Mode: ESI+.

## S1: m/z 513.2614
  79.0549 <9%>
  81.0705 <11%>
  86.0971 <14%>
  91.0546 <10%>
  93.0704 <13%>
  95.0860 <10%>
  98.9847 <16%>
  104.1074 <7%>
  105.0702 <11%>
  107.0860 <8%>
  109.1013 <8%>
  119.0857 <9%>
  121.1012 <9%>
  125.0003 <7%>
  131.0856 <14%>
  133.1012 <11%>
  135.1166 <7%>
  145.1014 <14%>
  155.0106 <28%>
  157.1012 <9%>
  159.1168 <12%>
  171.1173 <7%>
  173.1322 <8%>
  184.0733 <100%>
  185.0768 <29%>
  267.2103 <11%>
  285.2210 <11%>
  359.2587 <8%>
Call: Fragments with one fitting formula: 171.1173 C13H15+, 159.1168 C12H15+, 157.1012 C12H13+, 131.0856 C10H11+, 119.0857 C9H11+, 109.1013 C8H13+, 107.0860 C8H11+, 105.0702 C8H9+, 104.1074 C5H14NO+, 95.0860 C7H11+, 93.0704 C7H9+, 91.0546 C7H7+, 86.0971 C5H12N+, 81.0705 C6H9+, 79.0549 C6H7+. Elutes at 597 s.

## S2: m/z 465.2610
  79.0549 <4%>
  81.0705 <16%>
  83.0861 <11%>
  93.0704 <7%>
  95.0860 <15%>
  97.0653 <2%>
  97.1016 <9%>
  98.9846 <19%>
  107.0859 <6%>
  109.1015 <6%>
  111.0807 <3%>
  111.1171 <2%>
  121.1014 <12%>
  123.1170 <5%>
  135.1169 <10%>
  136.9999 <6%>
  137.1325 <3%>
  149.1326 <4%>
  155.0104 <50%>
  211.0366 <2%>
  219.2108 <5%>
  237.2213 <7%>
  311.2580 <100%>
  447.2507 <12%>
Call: Best ion formula, uncertain: C22H42O8P+. Class: Glycerophospholipids. Elutes at 601 s.
Assigned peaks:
- m/z 79.0549 C6H7+
- m/z 81.0705 C6H9+
- m/z 83.0861 C6H11+
- m/z 93.0704 C7H9+
- m/z 95.0860 C7H11+
- m/z 97.1016 C7H13+
- m/z 98.9846 H4O4P+
- m/z 107.0859 C8H11+
- m/z 109.1015 C8H13+
- m/z 123.1170 C9H15+
- m/z 135.1169 C10H15+
- m/z 136.9999 C3H6O4P+
- m/z 149.1326 C11H17+
- m/z 155.0104 C3H8O5P+
- m/z 219.2108 C16H27+
- m/z 237.2213 C16H29O+
- m/z 311.2580 C19H35O3+
- m/z 447.2507 C22H40O7P+ loss of H2O

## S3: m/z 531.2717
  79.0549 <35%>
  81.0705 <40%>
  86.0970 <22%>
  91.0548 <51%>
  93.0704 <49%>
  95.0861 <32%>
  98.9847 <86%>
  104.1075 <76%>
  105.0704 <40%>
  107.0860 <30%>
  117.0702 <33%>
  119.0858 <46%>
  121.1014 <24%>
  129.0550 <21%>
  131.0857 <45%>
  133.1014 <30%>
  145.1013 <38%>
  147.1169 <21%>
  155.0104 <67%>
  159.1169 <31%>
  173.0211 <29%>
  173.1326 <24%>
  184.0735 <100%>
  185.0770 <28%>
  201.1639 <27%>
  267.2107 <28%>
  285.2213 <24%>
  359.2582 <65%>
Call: Fragments with one fitting formula: 173.1326 C13H17+, 159.1169 C12H15+, 147.1169 C11H15+, 131.0857 C10H11+, 129.0550 C6H9O3+, 119.0858 C9H11+, 117.0702 C9H9+, 107.0860 C8H11+, 105.0704 C8H9+, 104.1075 C5H14NO+, 95.0861 C7H11+, 93.0704 C7H9+, 91.0548 C7H7+, 86.0970 C5H12N+, 81.0705 C6H9+, 79.0549 C6H7+. Often a marker: 104.1075 (choline), 91.0548 (benzyl or tropylium); isomers are possible. Elutes at 597 s.

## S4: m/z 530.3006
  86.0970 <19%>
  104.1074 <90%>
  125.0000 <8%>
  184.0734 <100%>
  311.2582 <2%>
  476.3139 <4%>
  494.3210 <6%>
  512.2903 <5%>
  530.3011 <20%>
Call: Fragments with one fitting formula: 104.1074 C5H14NO+, 86.0970 C5H12N+. Often a marker: 104.1074 (choline); isomers are possible. Elutes at 599 s.

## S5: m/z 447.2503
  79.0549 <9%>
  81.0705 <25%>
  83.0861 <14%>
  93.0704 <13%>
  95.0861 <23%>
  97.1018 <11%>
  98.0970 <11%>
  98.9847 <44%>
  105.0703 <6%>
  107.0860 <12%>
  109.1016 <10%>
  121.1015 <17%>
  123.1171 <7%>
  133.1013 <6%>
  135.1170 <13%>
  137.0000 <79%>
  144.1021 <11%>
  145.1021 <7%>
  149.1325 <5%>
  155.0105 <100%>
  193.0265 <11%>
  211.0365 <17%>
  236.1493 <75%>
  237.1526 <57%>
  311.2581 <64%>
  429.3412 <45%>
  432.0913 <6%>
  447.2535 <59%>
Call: Best ion formula, uncertain: C22H40O7P+. Class: Glycerophospholipids. Elutes at 602 s.
Assigned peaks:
- m/z 79.0549 C6H7+
- m/z 81.0705 C6H9+
- m/z 83.0861 C6H11+
- m/z 93.0704 C7H9+
- m/z 95.0861 C7H11+
- m/z 97.1018 C7H13+
- m/z 98.9847 H4O4P+
- m/z 105.0703 C8H9+
- m/z 107.0860 C8H11+
- m/z 109.1016 C8H13+
- m/z 123.1171 C9H15+
- m/z 135.1170 C10H15+
- m/z 137.0000 C3H6O4P+
- m/z 149.1325 C11H17+
- m/z 155.0105 C3H8O5P+
- m/z 193.0265 C6H10O5P+
- m/z 211.0365 C6H12O6P+
- m/z 311.2581 C19H35O3+
- m/z 447.2535 C22H40O7P+ (precursor)

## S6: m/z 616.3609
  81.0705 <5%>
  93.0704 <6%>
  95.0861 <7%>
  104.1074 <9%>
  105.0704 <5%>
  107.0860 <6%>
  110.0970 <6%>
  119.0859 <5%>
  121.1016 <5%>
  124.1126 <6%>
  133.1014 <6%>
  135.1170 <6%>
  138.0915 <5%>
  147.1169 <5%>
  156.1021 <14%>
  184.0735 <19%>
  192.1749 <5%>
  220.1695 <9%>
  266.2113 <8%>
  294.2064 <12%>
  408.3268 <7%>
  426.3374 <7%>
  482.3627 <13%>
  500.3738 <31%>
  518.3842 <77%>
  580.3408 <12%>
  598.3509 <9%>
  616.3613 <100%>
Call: Candidate ion formulas, none certain: C31H55NO9P+ (score 0.89, explains 96%). The first would be C31H54NO9P as [M+H]+. Under C31H55NO9P+: peaks explained: 598.3509 C31H53NO8P+, 580.3408 C31H51NO7P+, 518.3842 C31H52NO5+, 426.3374 C28H44NO2+, 408.3268 C28H42NO+, 294.2064 C17H28NO3+, 266.2113 C16H28NO2+, 220.1695 C14H22NO+, 192.1749 C13H22N+, 184.0735 C5H15NO4P+, 156.1021 C8H14NO2+, 147.1169 C11H15+, 138.0915 C8H12NO+, 135.1170 C10H15+, 124.1126 C8H14N+, 119.0859 C9H11+, 110.0970 C7H12N+, 107.0860 C8H11+, 105.0704 C8H9+, 104.1074 C5H14NO+, 95.0861 C7H11+, 93.0704 C7H9+, 81.0705 C6H9+. Mass differences fit H2O to 598.3509, 2 H2O to 580.3408. Elutes at 602 s.

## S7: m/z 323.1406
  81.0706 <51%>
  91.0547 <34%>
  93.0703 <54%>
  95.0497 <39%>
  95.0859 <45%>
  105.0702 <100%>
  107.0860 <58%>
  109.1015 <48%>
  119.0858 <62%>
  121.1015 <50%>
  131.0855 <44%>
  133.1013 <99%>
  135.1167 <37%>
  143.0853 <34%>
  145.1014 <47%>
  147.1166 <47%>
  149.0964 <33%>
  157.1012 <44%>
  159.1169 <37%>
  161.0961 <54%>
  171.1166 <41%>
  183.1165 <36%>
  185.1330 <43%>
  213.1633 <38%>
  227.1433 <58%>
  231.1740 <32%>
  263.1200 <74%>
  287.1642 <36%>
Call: Candidate ion formulas, none certain: C17H24O4P+ (score 0.12, explains 87%). Mass differences fit HCl to 287.1642, C2H4O2 to 263.1200. Fragments with one fitting formula: 161.0961 C11H13O+, 159.1169 C12H15+, 157.1012 C12H13+, 149.0964 C10H13O+, 135.1167 C10H15+, 131.0855 C10H11+, 119.0858 C9H11+, 109.1015 C8H13+, 107.0860 C8H11+, 105.0702 C8H9+, 95.0859 C7H11+, 95.0497 C6H7O+, 93.0703 C7H9+, 91.0547 C7H7+, 81.0706 C6H9+. Often a marker: 91.0547 (benzyl or tropylium); isomers are possible. Elutes at 599 s.

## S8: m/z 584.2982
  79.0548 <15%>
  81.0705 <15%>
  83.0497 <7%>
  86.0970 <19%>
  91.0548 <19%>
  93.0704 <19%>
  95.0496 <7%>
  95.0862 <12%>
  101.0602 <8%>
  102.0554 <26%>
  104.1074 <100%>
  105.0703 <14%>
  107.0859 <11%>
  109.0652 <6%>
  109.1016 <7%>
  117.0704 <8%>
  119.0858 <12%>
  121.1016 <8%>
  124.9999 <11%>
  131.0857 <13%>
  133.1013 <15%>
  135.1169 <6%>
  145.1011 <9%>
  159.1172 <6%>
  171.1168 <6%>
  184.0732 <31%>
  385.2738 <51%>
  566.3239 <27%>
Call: Best ion formula, uncertain: C29H47NO9P+. A better scan would help confirm this. Elutes at 596 s.
Assigned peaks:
- m/z 79.0548 C6H7+
- m/z 81.0705 C6H9+
- m/z 83.0497 C5H7O+
- m/z 86.0970 C5H12N+
- m/z 91.0548 C7H7+
- m/z 93.0704 C7H9+
- m/z 95.0496 C6H7O+
- m/z 95.0862 C7H11+
- m/z 101.0602 C5H9O2+
- m/z 102.0554 C4H8NO2+
- m/z 104.1074 C5H14NO+
- m/z 105.0703 C8H9+
- m/z 107.0859 C8H11+
- m/z 109.0652 C7H9O+
- m/z 109.1016 C8H13+
- m/z 117.0704 C9H9+
- m/z 119.0858 C9H11+
- m/z 124.9999 C2H6O4P+
- m/z 131.0857 C10H11+
- m/z 135.1169 C10H15+
- m/z 159.1172 C12H15+
- m/z 171.1168 C13H15+
- m/z 184.0732 C5H15NO4P+
- m/z 385.2738 C25H37O3+

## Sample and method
Source given for the study: environmental samples
Acquired on: Q Exactive
Preparation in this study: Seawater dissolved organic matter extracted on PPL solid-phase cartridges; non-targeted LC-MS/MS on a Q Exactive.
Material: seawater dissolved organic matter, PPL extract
Extract: PPL solid-phase extraction
Setting: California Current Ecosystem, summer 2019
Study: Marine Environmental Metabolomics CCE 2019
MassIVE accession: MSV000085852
